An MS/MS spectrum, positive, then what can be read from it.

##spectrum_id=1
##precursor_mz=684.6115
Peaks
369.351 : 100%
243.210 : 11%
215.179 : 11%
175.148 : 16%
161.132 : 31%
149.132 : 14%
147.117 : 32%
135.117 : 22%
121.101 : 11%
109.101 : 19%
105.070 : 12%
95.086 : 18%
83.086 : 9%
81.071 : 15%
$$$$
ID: By mass alone: 109.101 C8H13+, 95.086 C7H11+, 81.071 C6H9+. It comes off at 35.1 min.

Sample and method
Organism or sample type: Homo sapiens
MS platform: Exactive (Thermo Scientific)
Preparation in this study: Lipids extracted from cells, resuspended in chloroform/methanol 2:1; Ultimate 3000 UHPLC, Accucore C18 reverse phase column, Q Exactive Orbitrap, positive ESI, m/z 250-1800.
Treatment: untreated control
Material: hepatoma cells
Strain: HepG2
Extract: chloroform/methanol
Data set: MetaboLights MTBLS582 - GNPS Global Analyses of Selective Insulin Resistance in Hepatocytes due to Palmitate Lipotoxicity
